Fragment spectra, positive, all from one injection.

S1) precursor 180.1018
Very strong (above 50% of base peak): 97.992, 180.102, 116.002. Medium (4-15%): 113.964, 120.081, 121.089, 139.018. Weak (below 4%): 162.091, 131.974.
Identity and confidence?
Ion formula probably C10H14NO2+. Much of the strong signal is not assigned to this ion. Observed at 262 s.

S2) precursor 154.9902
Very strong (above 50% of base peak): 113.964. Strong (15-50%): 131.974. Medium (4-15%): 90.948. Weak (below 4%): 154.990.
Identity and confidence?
Reads as inorganic or metal-containing ion. Confidence 0.80. Observed at 263 s.

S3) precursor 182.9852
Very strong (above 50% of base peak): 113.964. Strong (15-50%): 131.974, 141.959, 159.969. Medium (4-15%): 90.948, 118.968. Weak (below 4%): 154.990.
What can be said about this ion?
Reads as inorganic or metal-containing ion. Confidence 0.80. Observed at 266 s.

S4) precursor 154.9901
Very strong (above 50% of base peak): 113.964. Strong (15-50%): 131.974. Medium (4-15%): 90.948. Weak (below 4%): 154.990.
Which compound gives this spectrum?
Reads as inorganic or metal-containing ion. Confidence 0.80. Observed at 268 s.

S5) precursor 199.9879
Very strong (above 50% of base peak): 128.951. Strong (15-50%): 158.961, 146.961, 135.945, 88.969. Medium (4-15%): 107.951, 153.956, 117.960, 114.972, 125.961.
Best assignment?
Reads as inorganic or metal-containing ion. Confidence 0.80. Observed at 272 s.

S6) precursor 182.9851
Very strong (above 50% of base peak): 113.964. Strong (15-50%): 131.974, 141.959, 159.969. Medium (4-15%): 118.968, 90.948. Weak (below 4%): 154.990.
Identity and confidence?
Reads as inorganic or metal-containing ion. Confidence 0.80. Observed at 272 s.

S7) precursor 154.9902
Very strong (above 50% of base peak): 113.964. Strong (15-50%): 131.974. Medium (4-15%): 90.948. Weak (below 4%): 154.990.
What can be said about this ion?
Reads as inorganic or metal-containing ion. Confidence 0.80. Observed at 274 s.

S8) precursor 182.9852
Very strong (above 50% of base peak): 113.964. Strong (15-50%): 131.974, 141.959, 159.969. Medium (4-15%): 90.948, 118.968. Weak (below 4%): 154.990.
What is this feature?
Reads as inorganic or metal-containing ion. Confidence 0.80. Observed at 278 s.

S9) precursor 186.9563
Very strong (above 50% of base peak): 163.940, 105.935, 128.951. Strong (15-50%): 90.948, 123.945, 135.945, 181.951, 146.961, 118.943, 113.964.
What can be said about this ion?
Reads as inorganic or metal-containing ion. Confidence 0.80. Observed at 278 s.

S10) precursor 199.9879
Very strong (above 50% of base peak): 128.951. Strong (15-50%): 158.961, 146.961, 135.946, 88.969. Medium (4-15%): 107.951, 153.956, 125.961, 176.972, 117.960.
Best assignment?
Reads as inorganic or metal-containing ion. Confidence 0.80. Observed at 279 s.

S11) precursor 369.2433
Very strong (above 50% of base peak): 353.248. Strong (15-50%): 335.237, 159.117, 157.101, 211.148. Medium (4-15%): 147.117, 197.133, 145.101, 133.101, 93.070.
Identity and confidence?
Composition C24H33O3+; not identified further. May be an in-source fragment. Observed at 281 s.

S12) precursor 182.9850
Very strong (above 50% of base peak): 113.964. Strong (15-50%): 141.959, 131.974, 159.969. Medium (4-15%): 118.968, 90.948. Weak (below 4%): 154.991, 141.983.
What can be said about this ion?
Reads as inorganic or metal-containing ion. Confidence 0.80. Observed at 283 s.

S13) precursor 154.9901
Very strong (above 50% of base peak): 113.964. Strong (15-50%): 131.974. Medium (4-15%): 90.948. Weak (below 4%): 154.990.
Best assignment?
Reads as inorganic or metal-containing ion. Confidence 0.80. Observed at 286 s.

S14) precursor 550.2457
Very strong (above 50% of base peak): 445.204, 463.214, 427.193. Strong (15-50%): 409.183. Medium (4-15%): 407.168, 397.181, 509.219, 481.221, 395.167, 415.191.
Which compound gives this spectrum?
No confident formula. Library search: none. Observed at 292 s.

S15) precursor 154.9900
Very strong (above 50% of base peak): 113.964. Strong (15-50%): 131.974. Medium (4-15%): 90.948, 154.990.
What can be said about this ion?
Reads as inorganic or metal-containing ion. Confidence 0.80. Observed at 296 s.

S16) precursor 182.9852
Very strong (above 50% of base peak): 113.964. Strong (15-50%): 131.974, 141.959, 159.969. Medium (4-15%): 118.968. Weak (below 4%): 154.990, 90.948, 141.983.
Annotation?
Reads as inorganic or metal-containing ion. Confidence 0.80. Observed at 299 s.

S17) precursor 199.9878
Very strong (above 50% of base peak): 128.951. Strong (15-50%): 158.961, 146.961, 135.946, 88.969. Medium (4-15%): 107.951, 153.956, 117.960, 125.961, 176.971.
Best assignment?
Reads as inorganic or metal-containing ion. Confidence 0.80. Observed at 300 s.

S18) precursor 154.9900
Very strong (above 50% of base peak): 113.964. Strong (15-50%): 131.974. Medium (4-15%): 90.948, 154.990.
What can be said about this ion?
Reads as inorganic or metal-containing ion. Confidence 0.80. Observed at 302 s.

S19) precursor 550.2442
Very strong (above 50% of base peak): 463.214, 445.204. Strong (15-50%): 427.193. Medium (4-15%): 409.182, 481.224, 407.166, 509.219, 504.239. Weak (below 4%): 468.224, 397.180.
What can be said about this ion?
Ion formula probably C26H41NNaO8S+. Another ion of the same compound would help confirm this. Confidence 0.58. Observed at 303 s.
Fragment ions: 427.193 = C23H32NaO4S+; 445.204 = C23H34NaO5S+; 481.224 = C23H38NaO7S+ (loss of C3H3NO); 504.239 = C25H39NNaO6S+ (loss of CH2O2); 509.219 = C24H38NaO8S+ (loss of C2H3N)

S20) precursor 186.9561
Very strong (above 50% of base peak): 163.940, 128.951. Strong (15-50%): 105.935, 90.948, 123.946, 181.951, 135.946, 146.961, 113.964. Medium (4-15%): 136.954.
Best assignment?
Reads as inorganic or metal-containing ion. Confidence 0.80. Observed at 304 s.

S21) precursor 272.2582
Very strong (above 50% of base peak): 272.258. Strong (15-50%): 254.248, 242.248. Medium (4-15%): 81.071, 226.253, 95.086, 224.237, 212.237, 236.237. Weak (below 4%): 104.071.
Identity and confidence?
[M+H]+ of C16H33NO2; a weak lead is 3-dehydrohexadecasphinganine, CCCCCCCCCCCCCC(=O)C(N)CO or something close to it. Confidence 0.55. Observed at 306 s.
Possible structures for C16H33NO2 [M+H]+ (probability): 3-dehydrohexadecasphinganine, CCCCCCCCCCCCCC(=O)C(N)CO (55%); something else (45%)
Fragment ions: 81.071 = C6H9+; 95.086 = C7H11+; 104.071 = C4H10NO2+; 212.237 = C14H30N+ (loss of C2H4O2); 224.237 = C15H30N+ (loss of CH4O2); 226.253 = C15H32N+ (loss of CH2O2); 236.237 = C16H30N+ (loss of 2 H2O); 242.248 = C15H32NO+ (loss of CH2O); 254.248 = C16H32NO+ (loss of H2O); 272.258 = C16H34NO2+ precursor

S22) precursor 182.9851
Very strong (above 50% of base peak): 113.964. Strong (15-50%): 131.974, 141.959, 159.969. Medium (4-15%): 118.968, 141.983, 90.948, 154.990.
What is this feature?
Reads as inorganic or metal-containing ion. Confidence 0.80. Observed at 312 s.

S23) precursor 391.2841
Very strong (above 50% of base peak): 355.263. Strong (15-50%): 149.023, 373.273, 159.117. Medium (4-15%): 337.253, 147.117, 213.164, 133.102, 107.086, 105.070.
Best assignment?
[M+H]+ of C24H38O4; probably 12-Ketolithocholic acid, CC(CCC(=O)O)C1CCC2C3CCC4CC(O)CCC4(C)C3CC(=O)C12C or a near isomer. Likely class: Steroids and steroid derivatives. Confidence 0.73. Observed at 316 s.
Possible structures for C24H38O4 [M+H]+ (probability): 12-Ketolithocholic acid, CC(CCC(=O)O)C1CCC2C3CCC4CC(O)CCC4(C)C3CC(=O)C12C (28%); 3beta-Hydroxy-11-oxo-5beta-cholan-24-oic Acid, CC(CCC(=O)O)C1CCC2C3CCC4CC(O)CCC4(C)C3C(=O)CC12C (12%); 3alpha,7beta-Dihydroxy-5beta-chol-22-en-24-oic Acid, CC(C=CC(=O)O)C1CCC2C3C(O)CC4CC(O)CCC4(C)C3CCC12C (6%); 7beta-Hydroxy-12-oxo-5beta-cholan-24-oic Acid, CC(CCC(=O)O)C1CCC2C3C(O)CC4CCCCC4(C)C3CC(=O)C12C (5%); something else (49%)
Fragment ions: 105.070 = C8H9+; 107.086 = C8H11+; 133.102 = C10H13+; 147.117 = C11H15+; 149.023 = C8H5O3+; 159.117 = C12H15+; 213.164 = C16H21+; 337.253 = C24H33O+ (loss of 3 H2O); 355.263 = C24H35O2+ (loss of 2 H2O); 373.273 = C24H37O3+ (loss of H2O)

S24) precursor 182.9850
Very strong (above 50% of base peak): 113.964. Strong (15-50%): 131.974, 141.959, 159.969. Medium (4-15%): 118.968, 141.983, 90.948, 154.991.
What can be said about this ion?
Reads as inorganic or metal-containing ion. Confidence 0.80. Observed at 319 s.

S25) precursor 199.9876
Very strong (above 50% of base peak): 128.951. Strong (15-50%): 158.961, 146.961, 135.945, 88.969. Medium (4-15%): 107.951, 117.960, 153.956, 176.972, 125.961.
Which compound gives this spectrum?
Reads as inorganic or metal-containing ion. Confidence 0.80. Observed at 320 s.

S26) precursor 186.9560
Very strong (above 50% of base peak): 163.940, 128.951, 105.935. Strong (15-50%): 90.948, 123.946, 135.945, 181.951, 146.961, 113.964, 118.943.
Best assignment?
Reads as inorganic or metal-containing ion. Confidence 0.80. Observed at 324 s.

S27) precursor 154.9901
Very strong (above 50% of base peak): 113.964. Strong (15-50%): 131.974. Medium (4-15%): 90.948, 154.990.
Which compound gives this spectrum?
Reads as inorganic or metal-containing ion. Confidence 0.80. Observed at 325 s.

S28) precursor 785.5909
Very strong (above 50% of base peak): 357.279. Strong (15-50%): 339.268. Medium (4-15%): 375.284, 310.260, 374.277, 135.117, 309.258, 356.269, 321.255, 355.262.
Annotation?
Composition C48H81O8+; not identified further. A better scan would help confirm this. Confidence 0.94. Observed at 328 s.
Possible structures for C24H40O4 [2M+H]+ (probability): Hyodeoxycholic acid, CC(CCC(=O)O)C1CCC2C3CC(O)C4CC(O)CCC4(C)C3CCC12C (30%); ChenoDeoxyCholic acid, CC(CCC(=O)O)C1CCC2C3C(O)CC4CC(O)CCC4(C)C3CCC12C (10%); CC(CCC(=O)O)C1CCC2C3CCC4CC(O)CCC4(C)C3C(O)CC12C (3%); something else (57%)
Fragment ions: 135.117 = C10H15+; 309.258 = C23H33+; 339.268 = C24H35O+; 357.279 = C24H37O2+

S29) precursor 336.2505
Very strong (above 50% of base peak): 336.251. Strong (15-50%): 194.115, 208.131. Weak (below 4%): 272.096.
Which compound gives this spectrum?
C18H35NNaO3+; most likely C18H35NO3 as [M+Na]+. No structure assigned. Likely class: Carboxylic acids and derivatives. Confidence 0.72. Observed at 328 s.
Possible structures for C18H35NO3 [M+Na]+ (probability): N-palmitoylglycine, CCCCCCCCCCCCCCCC(=O)NCC(=O)O (20%); something else (80%)
Fragment ions: 194.115 = C9H17NNaO2+; 208.131 = C10H19NNaO2+; 336.251 = C18H35NNaO3+ precursor

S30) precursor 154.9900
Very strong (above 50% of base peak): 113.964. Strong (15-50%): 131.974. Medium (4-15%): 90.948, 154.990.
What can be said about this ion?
Reads as inorganic or metal-containing ion. Confidence 0.80. Observed at 331 s.

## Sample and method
Source: Mus musculus
Instrument: Q Exactive
Health: healthy
Time: day 96
Diet phase: returned to normal diet
Method: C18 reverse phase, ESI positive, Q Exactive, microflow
Treatment: iron-deficient diet
Extract: methanol-water (4:1)
Material: feces
Project: 09182020 Mouse diet study microflow
